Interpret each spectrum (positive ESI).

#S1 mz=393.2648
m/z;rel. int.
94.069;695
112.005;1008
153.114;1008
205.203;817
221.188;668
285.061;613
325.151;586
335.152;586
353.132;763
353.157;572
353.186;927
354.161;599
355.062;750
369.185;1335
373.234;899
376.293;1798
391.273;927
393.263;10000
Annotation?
Best ion formula, uncertain: C21H38NaO5+. This ion alone may not settle the call. It comes off at 362 s.

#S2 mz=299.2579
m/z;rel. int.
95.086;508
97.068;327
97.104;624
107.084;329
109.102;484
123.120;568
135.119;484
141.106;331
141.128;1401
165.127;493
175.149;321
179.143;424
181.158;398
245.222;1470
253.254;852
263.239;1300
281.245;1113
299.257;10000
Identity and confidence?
Ion formula C18H35O3+; adduct and structure open. A better scan would help confirm this. It comes off at 399 s.

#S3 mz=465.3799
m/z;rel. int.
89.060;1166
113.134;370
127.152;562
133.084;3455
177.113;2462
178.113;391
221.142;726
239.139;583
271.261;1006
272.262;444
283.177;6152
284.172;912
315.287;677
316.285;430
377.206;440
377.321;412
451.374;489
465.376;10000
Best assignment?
Best ion formula, uncertain: C25H53O7+. (p = 0.54). It comes off at 396 s.
Ranked candidates for C25H52O7 [M+H]+: CCCCCCCCCCCCCOCCOCCOCCOCCOCCOCCO, p=34% | other, p=66%
Fragment ions: m/z 271.261 C17H35O2+ | m/z 283.177 C12H27O7+ | m/z 315.287 C19H39O3+ | m/z 465.376 C25H53O7+ (precursor)

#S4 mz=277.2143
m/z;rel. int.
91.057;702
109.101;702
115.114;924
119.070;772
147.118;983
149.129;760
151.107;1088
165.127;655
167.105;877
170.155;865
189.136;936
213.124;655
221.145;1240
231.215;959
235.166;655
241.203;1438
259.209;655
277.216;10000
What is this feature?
Ion formula C18H29O2+; adduct and structure open. A better scan would help confirm this. It comes off at 371 s.

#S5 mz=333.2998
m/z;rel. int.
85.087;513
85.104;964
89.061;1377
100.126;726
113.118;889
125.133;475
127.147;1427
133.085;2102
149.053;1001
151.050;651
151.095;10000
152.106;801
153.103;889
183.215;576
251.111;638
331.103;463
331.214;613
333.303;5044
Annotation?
[M+H]+ of C19H40O4; probably 2-[2-(2-tridecoxyethoxy)ethoxy]ethanol, CCCCCCCCCCCCCOCCOCCOCCO or a near isomer. (p = 0.72). It comes off at 398 s.
Ranked candidates for C19H40O4 [M+H]+: 2-[2-(2-tridecoxyethoxy)ethoxy]ethanol, CCCCCCCCCCCCCOCCOCCOCCO, p=72% | other, p=28%
Fragment ions: m/z 125.133 C9H17+ | m/z 127.147 C9H19+ | m/z 151.095 C6H15O4+ | m/z 333.303 C19H41O4+ (precursor)

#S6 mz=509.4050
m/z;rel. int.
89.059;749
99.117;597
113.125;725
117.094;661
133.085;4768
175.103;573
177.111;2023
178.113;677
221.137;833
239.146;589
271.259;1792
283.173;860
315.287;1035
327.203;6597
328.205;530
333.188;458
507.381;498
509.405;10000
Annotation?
Best ion formula, uncertain: C27H57O8+. A better scan would help confirm this. (p = 0.82). It comes off at 397 s.
Ranked candidates for C27H56O8 [M+H]+: CCCCCCCOCCOCCOCCOCCOCCOCCOCCOCCCCCC, p=10% | CCCCCCCCOCCOCCOCCOCCOCCOCCOCCOCCCCC, p=8% | CCCCCCCCCCCCC(COCCOCCOCCOCCOCCOCCO)OC, p=5% | CCCCCCCCC(CCCC)OCCOCCOCCOCCOCCOCCOCCO, p=4% | CCCCCCCCCCCCCOCCOCCOCCOCCOCCOCCOCCO, p=3% | other, p=70%
Fragment ions: m/z 99.117 C7H15+ | m/z 283.173 C12H27O7+ | m/z 315.287 C19H39O3+ | m/z 327.203 C14H31O8+ | m/z 509.405 C27H57O8+ (precursor)

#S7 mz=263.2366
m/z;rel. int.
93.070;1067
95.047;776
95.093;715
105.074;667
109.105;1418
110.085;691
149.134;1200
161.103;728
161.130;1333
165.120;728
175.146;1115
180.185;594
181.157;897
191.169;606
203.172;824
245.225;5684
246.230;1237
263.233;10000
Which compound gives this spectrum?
Precursor loses H2O to 245.225. Candidate ion formulas, none certain: C18H31O+, score 0.67. Under C18H31O+: main product ions: 245.225 C18H29+, 149.134 C11H17+, 93.070 C7H9+. It comes off at 368 s.

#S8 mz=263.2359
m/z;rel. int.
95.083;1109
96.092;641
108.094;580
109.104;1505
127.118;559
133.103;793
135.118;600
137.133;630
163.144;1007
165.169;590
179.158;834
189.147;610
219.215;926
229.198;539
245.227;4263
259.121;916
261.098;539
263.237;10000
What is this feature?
Ion formula C18H31O+; adduct and structure open. It comes off at 375 s.

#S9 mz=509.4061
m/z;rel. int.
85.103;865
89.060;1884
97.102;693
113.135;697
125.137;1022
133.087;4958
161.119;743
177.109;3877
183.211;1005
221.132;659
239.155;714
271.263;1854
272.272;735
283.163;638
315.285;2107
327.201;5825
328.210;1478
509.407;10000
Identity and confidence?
Ion C27H57O8+, likely [M+H]+ of C27H56O8; structure open. (p = 0.83). It comes off at 398 s.
Ranked candidates for C27H56O8 [M+H]+: CCCCCCCCCCCCCOCCOCCOCCOCCOCCOCCOCCO, p=26% | CC(C)CCCCCCCCCCOCCOCCOCCOCCOCCOCCOCCO, p=11% | other, p=63%
Fragment ions: m/z 85.103 C6H13+ | m/z 97.102 C7H13+ | m/z 161.119 C8H17O3+ | m/z 183.211 C13H27+ | m/z 271.263 C17H35O2+ | m/z 327.201 C14H31O8+ | m/z 509.407 C27H57O8+ (precursor)

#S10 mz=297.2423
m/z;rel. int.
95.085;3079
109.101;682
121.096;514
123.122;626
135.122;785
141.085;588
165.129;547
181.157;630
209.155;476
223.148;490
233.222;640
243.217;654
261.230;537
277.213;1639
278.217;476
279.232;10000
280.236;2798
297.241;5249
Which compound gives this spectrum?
Ion C18H33O3+, likely [M+H]+ of C18H32O3; structure open. (p = 0.85). It comes off at 376 s.
Fragment ions: m/z 95.085 C7H11+ | m/z 109.101 C8H13+ | m/z 165.129 C11H17O+ | m/z 181.157 C12H21O+ | m/z 209.155 C13H21O2+ (loss of C5H12O) | m/z 279.232 C18H31O2+ (loss of H2O) | m/z 297.241 C18H33O3+ (precursor)

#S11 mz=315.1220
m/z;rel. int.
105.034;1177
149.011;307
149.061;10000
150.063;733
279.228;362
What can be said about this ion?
[M+H]+ of C18H18O5, probably Diethylene glycol dibenzoate, O=C(OCCOCCOC(=O)c1ccccc1)c1ccccc1. A better scan would help confirm this. (p = 0.87). It comes off at 375 s.
Ranked candidates for C18H18O5 [M+H]+: Diethylene glycol dibenzoate, O=C(OCCOCCOC(=O)c1ccccc1)c1ccccc1, p=87% | other, p=13%
Fragment ions: m/z 105.034 C7H5O+ benzoyl | m/z 149.061 C9H9O2+ (*CCOC(=O)c1ccccc1)

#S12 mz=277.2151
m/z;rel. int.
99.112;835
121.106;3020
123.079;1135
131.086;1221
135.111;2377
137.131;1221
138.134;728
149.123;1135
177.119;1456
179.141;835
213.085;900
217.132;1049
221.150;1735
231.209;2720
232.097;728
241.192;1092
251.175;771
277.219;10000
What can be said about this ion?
Ion formula C18H29O2+; adduct and structure open. A better scan would help confirm this. It comes off at 372 s.

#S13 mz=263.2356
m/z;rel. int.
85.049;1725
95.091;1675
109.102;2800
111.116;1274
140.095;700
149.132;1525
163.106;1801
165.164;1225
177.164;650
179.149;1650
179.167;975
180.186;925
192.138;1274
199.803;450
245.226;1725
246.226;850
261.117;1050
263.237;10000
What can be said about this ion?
Best ion formula, uncertain: C18H31O+. It comes off at 365 s.

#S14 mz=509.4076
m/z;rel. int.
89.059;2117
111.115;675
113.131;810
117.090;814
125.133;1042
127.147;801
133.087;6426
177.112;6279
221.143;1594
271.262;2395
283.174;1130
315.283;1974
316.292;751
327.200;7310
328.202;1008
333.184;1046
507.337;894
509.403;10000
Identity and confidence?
Ion C27H57O8+, likely [M+H]+ of C27H56O8; structure open. A better scan would help confirm this. (p = 0.84). It comes off at 394 s.
Ranked candidates for C27H56O8 [M+H]+: CCCCCCCCCCCCCOCCOCCOCCOCCOCCOCCOCCO, p=22% | CC(C)CCCCCCCCCCOCCOCCOCCOCCOCCOCCOCCO, p=9% | other, p=69%
Fragment ions: m/z 111.115 C8H15+ | m/z 117.090 C6H13O2+ | m/z 125.133 C9H17+ | m/z 127.147 C9H19+ | m/z 271.262 C17H35O2+ | m/z 283.174 C12H27O7+ | m/z 327.200 C14H31O8+ | m/z 509.403 C27H57O8+ (precursor)

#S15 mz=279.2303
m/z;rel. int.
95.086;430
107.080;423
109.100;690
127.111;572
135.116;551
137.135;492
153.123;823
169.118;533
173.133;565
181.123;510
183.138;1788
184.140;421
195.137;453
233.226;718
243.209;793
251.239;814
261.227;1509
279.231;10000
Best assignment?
Best ion formula, uncertain: C18H31O2+. (p = 0.88). It comes off at 383 s.
Fragment ions: m/z 95.086 C7H11+ | m/z 109.100 C8H13+ | m/z 127.111 C8H15O+ | m/z 135.116 C10H15+ | m/z 181.123 C11H17O2+ (loss of C7H14) | m/z 183.138 C11H19O2+ (loss of C7H12) | m/z 195.137 C12H19O2+ (loss of C6H12) | m/z 233.226 C17H29+ (loss of CH2O2) | m/z 243.209 C18H27+ (loss of 2 H2O) | m/z 251.239 C17H31O+ (loss of CO) | m/z 279.231 C18H31O2+ (precursor)

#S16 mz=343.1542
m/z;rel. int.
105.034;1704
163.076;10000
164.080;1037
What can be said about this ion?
[M+H]+ of C20H22O5; best candidate, uncertain: Di(propylene glycol) dibenzoate, CC(COCC(C)OC(=O)c1ccccc1)OC(=O)c1ccccc1. (p = 0.61). It comes off at 364 s.
Ranked candidates for C20H22O5 [M+H]+: Di(propylene glycol) dibenzoate, CC(COCC(C)OC(=O)c1ccccc1)OC(=O)c1ccccc1, p=61% | 2-(2-benzoyloxypropoxy)propyl benzoate, CC(COC(=O)c1ccccc1)OCC(C)OC(=O)c1ccccc1, p=11% | 3-(3-benzoyloxypropoxy)propyl benzoate, O=C(OCCCOCCCOC(=O)c1ccccc1)c1ccccc1, p=10% | 2-(1-benzoyloxypropan-2-yloxy)propyl benzoate, CC(COC(=O)c1ccccc1)OC(C)COC(=O)c1ccccc1, p=9% | other, p=9%
Fragment ions: m/z 105.034 C7H5O+ | m/z 163.076 C10H11O2+

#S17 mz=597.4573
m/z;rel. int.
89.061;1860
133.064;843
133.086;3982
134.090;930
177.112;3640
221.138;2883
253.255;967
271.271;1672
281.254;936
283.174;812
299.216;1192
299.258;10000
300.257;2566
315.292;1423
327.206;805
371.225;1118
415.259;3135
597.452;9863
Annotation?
Best ion formula, uncertain: C31H65O10+. (p = 0.57). It comes off at 398 s.
Ranked candidates for C31H64O10 [M+H]+: CCCCCCCC(CCCCC)OCCOCCOCCOCCOCCOCCOCCOCCOCCO, p=15% | CCCCCCCCCCCCCOCCOCCOCCOCCOCCOCCOCCOCCOCCO, p=13% | CCCCCCCCCCC(C)COCCOCCOCCOCCOCCOCCOCCOCCOCCO, p=5% | other, p=67%
Fragment ions: m/z 89.061 C4H9O2+ | m/z 133.064 C9H9O+ | m/z 133.086 C6H13O3+ | m/z 177.112 C8H17O4+ | m/z 221.138 C10H21O5+ | m/z 253.255 C17H33O+ | m/z 283.174 C12H27O7+ | m/z 299.258 C18H35O3+ | m/z 315.292 C19H39O3+ | m/z 371.225 C16H35O9+ | m/z 597.452 C31H65O10+ (precursor)

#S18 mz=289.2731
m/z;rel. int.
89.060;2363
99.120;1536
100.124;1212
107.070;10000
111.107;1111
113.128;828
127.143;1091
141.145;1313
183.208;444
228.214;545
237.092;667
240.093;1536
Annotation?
Ion C17H37O3+, likely [M+H]+ of C17H36O3; structure open. A better scan would help confirm this. (p = 0.92). It comes off at 401 s.
Ranked candidates for C17H36O3 [M+H]+: 2-(2-tridecoxyethoxy)ethanol, CCCCCCCCCCCCCOCCOCCO, p=15% | other, p=85%
Fragment ions: m/z 107.070 C4H11O3+

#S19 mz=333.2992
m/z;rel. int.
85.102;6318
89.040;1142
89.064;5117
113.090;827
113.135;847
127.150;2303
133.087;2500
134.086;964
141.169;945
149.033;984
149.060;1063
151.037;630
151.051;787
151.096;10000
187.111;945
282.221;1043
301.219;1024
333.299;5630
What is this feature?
Ion C19H41O4+, likely [M+H]+ of C19H40O4; structure open. A better scan would help confirm this. (p = 0.83). It comes off at 401 s.
Ranked candidates for C19H40O4 [M+H]+: 2-[2-(2-tridecoxyethoxy)ethoxy]ethanol, CCCCCCCCCCCCCOCCOCCOCCO, p=35% | 2-[2-[2-(2-pentyloctoxy)ethoxy]ethoxy]ethanol, CCCCCCC(CCCCC)COCCOCCOCCO, p=3% | 2-[2-(2-tridecan-5-yloxyethoxy)ethoxy]ethanol, CCCCCCCCC(CCCC)OCCOCCOCCO, p=3% | 2-[2-(2-tridecan-6-yloxyethoxy)ethoxy]ethanol, CCCCCCCC(CCCCC)OCCOCCOCCO, p=3% | other, p=56%
Fragment ions: m/z 85.102 C6H13+ | m/z 151.096 C6H15O4+ | m/z 333.299 C19H41O4+ (precursor)

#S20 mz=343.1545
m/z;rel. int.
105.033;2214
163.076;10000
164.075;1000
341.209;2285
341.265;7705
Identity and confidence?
[M+H]+ of C20H22O5; best candidate, uncertain: Di(propylene glycol) dibenzoate, CC(COCC(C)OC(=O)c1ccccc1)OC(=O)c1ccccc1. A better scan would help confirm this. (p = 0.59). It comes off at 383 s.
Ranked candidates for C20H22O5 [M+H]+: Di(propylene glycol) dibenzoate, CC(COCC(C)OC(=O)c1ccccc1)OC(=O)c1ccccc1, p=59% | 2-(2-benzoyloxypropoxy)propyl benzoate, CC(COC(=O)c1ccccc1)OCC(C)OC(=O)c1ccccc1, p=8% | 3-(3-benzoyloxypropoxy)propyl benzoate, O=C(OCCCOCCCOC(=O)c1ccccc1)c1ccccc1, p=6% | other, p=27%
Fragment ions: m/z 105.033 C7H5O+ | m/z 163.076 C10H11O2+

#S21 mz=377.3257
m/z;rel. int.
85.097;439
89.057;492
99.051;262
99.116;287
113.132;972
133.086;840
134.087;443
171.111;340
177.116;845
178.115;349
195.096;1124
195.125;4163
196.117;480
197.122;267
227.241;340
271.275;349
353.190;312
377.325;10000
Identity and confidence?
Ion formula C21H45O5+; adduct and structure open. A better scan would help confirm this. It comes off at 396 s.

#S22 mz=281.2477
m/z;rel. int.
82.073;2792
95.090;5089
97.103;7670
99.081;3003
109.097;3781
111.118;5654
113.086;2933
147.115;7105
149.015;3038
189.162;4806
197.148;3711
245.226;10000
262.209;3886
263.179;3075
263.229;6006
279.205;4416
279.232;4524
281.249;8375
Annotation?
Best ion formula, uncertain: C18H33O2+. Some main peaks are unassigned, so the spectrum may be mixed. It comes off at 378 s.

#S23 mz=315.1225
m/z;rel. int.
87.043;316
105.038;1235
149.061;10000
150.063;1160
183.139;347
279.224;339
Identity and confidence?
[M+H]+ of C18H18O5, probably Diethylene glycol dibenzoate, O=C(OCCOCCOC(=O)c1ccccc1)c1ccccc1. A better scan would help confirm this. (p = 0.87). It comes off at 394 s.
Ranked candidates for C18H18O5 [M+H]+: Diethylene glycol dibenzoate, O=C(OCCOCCOC(=O)c1ccccc1)c1ccccc1, p=87% | other, p=13%
Fragment ions: m/z 149.061 C9H9O2+ (*CCOC(=O)c1ccccc1)

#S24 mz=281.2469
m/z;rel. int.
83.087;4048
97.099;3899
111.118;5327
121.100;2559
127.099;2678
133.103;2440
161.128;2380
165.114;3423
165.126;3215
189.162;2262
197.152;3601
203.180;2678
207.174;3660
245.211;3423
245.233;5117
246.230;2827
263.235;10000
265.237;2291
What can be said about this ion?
Precursor loses H2O to 263.235. By mass alone: 111.118 C8H15+, 97.099 C7H13+, 83.087 C6H11+. It comes off at 402 s.

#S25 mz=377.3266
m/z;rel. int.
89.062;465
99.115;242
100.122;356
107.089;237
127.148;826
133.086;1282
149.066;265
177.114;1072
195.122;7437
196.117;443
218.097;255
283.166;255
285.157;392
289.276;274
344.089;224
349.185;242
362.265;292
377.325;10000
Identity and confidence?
Ion C21H45O5+, likely [M+H]+ of C21H44O5; structure open. A better scan would help confirm this. (p = 0.87). It comes off at 398 s.
Ranked candidates for C21H44O5 [M+H]+: 2-[2-[2-(2-tridecoxyethoxy)ethoxy]ethoxy]ethanol, CCCCCCCCCCCCCOCCOCCOCCOCCO, p=31% | 1-[2-[2-[2-(2-pentoxyethoxy)ethoxy]ethoxy]ethoxy]octane, CCCCCCCCOCCOCCOCCOCCOCCCCC, p=4% | 2-[2-[2-(2-tridecan-5-yloxyethoxy)ethoxy]ethoxy]ethanol, CCCCCCCCC(CCCC)OCCOCCOCCOCCO, p=3% | 1-[2-[2-[2-(2-hexoxyethoxy)ethoxy]ethoxy]ethoxy]heptane, CCCCCCCOCCOCCOCCOCCOCCCCCC, p=3% | 2-[2-[2-(2-tridecan-6-yloxyethoxy)ethoxy]ethoxy]ethanol, CCCCCCCC(CCCCC)OCCOCCOCCOCCO, p=3% | other, p=56%
Fragment ions: m/z 127.148 C9H19+ | m/z 195.122 C8H19O5+ | m/z 377.325 C21H45O5+ (precursor)

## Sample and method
Sample origin: Homo sapiens
Mass spectrometer: maXis
Study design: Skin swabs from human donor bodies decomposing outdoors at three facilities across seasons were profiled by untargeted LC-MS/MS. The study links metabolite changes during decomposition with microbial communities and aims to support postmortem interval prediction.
Extract: 80% methanol
Clinical group: deceased
Material: skin swab
Treatment: decomposition of donor body outdoors
Method: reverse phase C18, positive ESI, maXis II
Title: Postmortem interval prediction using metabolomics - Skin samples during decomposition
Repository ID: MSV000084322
